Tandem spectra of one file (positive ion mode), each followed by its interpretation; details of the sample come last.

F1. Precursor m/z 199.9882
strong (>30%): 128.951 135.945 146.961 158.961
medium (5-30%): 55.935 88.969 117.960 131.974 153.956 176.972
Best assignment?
Reads as inorganic or metal-containing ion. Confidence 0.80. Elutes at 7.8 min.

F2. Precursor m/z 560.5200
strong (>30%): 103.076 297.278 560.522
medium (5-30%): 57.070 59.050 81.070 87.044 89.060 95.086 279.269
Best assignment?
By mass alone: 103.076 C5H11O2+, 87.044 C4H7O2+, 59.050 C3H7O+. Elutes at 7.3 min.

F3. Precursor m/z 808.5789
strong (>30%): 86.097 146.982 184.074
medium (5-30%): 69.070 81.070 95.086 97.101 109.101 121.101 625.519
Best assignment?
Tentative composition C44H84NNaO8P+. Class: Glycerophospholipids. Confidence 0.77. Elutes at 7.5 min.

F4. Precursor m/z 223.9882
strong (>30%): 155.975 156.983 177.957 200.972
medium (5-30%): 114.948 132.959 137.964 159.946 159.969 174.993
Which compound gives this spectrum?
Reads as inorganic or metal-containing ion. Confidence 0.80. Elutes at 7.7 min.

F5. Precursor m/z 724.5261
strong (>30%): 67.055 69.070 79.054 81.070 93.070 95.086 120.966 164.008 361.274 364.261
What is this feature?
Tentative composition C41H75NO7P+. Class: Glycerophospholipids. A better scan would help confirm this. Confidence 0.88. Elutes at 7.7 min.

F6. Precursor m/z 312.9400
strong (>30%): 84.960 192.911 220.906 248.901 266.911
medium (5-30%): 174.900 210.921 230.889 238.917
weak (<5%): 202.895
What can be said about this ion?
Reads as inorganic or metal-containing ion. Confidence 0.80. Elutes at 8.0 min.

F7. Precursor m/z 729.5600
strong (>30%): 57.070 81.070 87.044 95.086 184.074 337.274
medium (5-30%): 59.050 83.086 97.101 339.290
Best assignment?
Tentative composition C41H79NO7P+. What was isolated is the M+1 isotope of that ion. Confidence 0.53. Elutes at 7.3 min.

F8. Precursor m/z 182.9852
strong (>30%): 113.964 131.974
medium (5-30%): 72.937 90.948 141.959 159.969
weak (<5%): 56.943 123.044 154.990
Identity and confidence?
Reads as inorganic or metal-containing ion. Confidence 0.80. Elutes at 8.0 min.

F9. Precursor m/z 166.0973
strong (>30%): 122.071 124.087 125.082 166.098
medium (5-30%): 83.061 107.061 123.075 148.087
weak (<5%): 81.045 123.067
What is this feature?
Peaks explained: 148.087 C8H10N3+, 124.087 C6H10N3+, 122.071 C6H8N3+, 83.061 C4H7N2+. C8H12N3O+; most likely C8H11N3O as [M+H]+. No structure assigned. Confidence 0.89. Elutes at 7.4 min.
Ranked candidates for C8H11N3O [M+H]+: N-[(2-methylpyrimidin-4-yl)methyl]acetamide, CC(=O)NCc1ccnc(C)n1 (5%); CC(=O)Cc1cnc(C)nc1N (in silico) (5%); Cc1ncc(CCC=O)c(N)n1 (in silico) (3%); not listed (87%)

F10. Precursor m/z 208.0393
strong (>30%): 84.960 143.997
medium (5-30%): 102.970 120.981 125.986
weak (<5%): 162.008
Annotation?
Likely calcium adduct ion: CaC7H10N3O2+. Confidence 0.80. Elutes at 8.0 min.

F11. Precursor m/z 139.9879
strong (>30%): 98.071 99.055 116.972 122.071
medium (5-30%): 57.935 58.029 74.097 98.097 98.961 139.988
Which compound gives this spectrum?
Reads as inorganic or metal-containing ion. A better scan would help confirm this. Confidence 0.78. Elutes at 7.3 min.

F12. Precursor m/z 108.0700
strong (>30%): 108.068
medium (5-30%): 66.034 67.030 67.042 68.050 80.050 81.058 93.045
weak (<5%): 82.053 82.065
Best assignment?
By mass alone: 68.050 C4H6N+, 67.030 C3H3N2+, 66.034 C4H4N+. Elutes at 7.5 min.

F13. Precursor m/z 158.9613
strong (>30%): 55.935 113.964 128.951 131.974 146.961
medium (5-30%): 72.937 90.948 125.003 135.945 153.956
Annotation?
Reads as inorganic or metal-containing ion. Confidence 0.80. Elutes at 8.0 min.

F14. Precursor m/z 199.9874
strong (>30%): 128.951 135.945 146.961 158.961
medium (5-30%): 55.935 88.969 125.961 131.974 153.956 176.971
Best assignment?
Reads as inorganic or metal-containing ion. Confidence 0.80. Elutes at 8.0 min.

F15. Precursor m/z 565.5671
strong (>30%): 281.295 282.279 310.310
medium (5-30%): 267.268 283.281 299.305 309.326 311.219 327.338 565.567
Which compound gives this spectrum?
Assigned ions: 310.310 C20H40NO+, 309.326 C20H41N2+, 282.279 C18H36NO+, 281.295 C18H37N2+. Likely N-[2-(hexadecanoylamino)ethyl]octadecanamide, CCCCCCCCCCCCCCCCCC(=O)NCCNC(=O)CCCCCCCCCCCCCCC or a close isomer (C36H72N2O2, [M+H]+). Class: Fatty Acyls. Confidence 0.73. Elutes at 7.3 min.
Ranked candidates for C36H72N2O2 [M+H]+: N-[2-(hexadecanoylamino)ethyl]octadecanamide, CCCCCCCCCCCCCCCCCC(=O)NCCNC(=O)CCCCCCCCCCCCCCC (73%); not listed (27%)

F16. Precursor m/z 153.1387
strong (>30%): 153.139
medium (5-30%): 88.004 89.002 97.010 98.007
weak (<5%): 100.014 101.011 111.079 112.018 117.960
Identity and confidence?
Ion formula C9H17N2+; adduct and structure open. A better scan would help confirm this. Elutes at 7.4 min.

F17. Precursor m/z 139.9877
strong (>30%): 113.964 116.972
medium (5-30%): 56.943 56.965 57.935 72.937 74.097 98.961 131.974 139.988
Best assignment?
Reads as inorganic or metal-containing ion. Confidence 0.80. Elutes at 7.7 min.

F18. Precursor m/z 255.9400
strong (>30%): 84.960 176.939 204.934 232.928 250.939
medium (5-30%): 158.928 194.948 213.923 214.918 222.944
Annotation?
Reads as inorganic or metal-containing ion. Confidence 0.80. Elutes at 8.0 min.

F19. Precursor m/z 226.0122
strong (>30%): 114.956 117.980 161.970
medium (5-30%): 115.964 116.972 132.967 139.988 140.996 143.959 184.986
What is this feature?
Reads as inorganic or metal-containing ion. Confidence 0.80. Elutes at 7.6 min.

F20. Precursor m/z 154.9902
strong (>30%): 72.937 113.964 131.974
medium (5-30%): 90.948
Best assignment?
Reads as inorganic or metal-containing ion. Confidence 0.80. Elutes at 7.9 min.

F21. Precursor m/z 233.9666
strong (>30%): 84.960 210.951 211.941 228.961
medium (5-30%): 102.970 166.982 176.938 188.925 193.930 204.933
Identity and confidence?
Reads as inorganic or metal-containing ion. Confidence 0.80. Elutes at 8.0 min.

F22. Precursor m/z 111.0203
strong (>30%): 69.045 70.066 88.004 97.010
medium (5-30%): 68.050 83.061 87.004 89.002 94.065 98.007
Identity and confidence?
No confident match or formula. Elutes at 7.5 min.

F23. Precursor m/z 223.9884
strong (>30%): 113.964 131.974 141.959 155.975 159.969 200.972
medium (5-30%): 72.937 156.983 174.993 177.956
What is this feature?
Reads as inorganic or metal-containing ion. Confidence 0.80. Elutes at 8.0 min.

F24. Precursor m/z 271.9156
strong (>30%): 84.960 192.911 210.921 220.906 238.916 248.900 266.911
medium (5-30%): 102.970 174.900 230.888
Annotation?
Reads as inorganic or metal-containing ion. Confidence 0.80. Elutes at 7.9 min.

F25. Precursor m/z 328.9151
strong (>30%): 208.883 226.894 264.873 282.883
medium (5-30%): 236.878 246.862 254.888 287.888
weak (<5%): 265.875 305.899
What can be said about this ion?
Reads as inorganic or metal-containing ion. Confidence 0.80. Elutes at 7.9 min.

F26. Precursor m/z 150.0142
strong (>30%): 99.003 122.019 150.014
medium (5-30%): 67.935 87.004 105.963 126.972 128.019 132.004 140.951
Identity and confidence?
Neutral losses: H2O to 132.004, CO to 122.019. Elutes at 8.0 min.

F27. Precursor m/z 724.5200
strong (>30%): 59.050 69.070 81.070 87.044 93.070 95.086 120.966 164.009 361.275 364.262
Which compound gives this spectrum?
Peaks explained: 164.009 C2H8NNaO4P+, 95.086 C7H11+, 87.044 C4H7O2+, 81.070 C6H9+. Tentative composition C39H76NNaO7P+. Class: Glycerophospholipids. Confidence 0.80. Elutes at 7.5 min.

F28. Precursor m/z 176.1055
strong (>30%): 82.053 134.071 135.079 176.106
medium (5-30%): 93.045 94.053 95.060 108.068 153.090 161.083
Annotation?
No confident match or formula. Elutes at 7.3 min.

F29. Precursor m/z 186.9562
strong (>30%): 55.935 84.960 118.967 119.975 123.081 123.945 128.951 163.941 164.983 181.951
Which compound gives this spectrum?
Reads as inorganic or metal-containing ion. A better scan would help confirm this. Confidence 0.78. Elutes at 8.1 min.

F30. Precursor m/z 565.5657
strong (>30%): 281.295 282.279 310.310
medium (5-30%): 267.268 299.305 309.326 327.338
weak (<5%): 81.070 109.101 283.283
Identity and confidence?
Peaks explained: 310.310 C20H40NO+, 282.279 C18H36NO+, 281.295 C18H37N2+. Likely N-[2-(hexadecanoylamino)ethyl]octadecanamide, CCCCCCCCCCCCCCCCCC(=O)NCCNC(=O)CCCCCCCCCCCCCCC or a close isomer (C36H72N2O2, [M+H]+). Class: Fatty Acyls. Confidence 0.73. Elutes at 7.6 min.
Ranked candidates for C36H72N2O2 [M+H]+: N-[2-(hexadecanoylamino)ethyl]octadecanamide, CCCCCCCCCCCCCCCCCC(=O)NCCNC(=O)CCCCCCCCCCCCCCC (73%); not listed (27%)

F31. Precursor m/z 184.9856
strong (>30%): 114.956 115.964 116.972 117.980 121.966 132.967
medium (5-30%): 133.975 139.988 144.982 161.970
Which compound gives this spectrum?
Reads as inorganic or metal-containing ion. Confidence 0.80. Elutes at 7.4 min.

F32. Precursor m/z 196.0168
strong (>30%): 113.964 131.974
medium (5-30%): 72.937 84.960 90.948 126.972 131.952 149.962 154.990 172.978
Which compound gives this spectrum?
Reads as inorganic or metal-containing ion. Confidence 0.80. Elutes at 7.7 min.

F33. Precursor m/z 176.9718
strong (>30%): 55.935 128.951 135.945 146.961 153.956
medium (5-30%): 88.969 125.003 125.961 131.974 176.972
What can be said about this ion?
Reads as inorganic or metal-containing ion. Confidence 0.80. Elutes at 8.0 min.

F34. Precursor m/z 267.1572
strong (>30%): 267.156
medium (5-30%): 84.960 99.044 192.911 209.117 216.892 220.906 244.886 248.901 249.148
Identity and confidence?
Neutral losses: H2O to 249.148. Elutes at 8.0 min.

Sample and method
Organism: Homo sapiens
Instrument: Q Exactive
Sample metadata: method: C18 positive ESI, Q Exactive; material: arm skin; extract: ethanol-water (9:1); clinical group: healthy
Dataset: Amerindians UrbanizationGradient
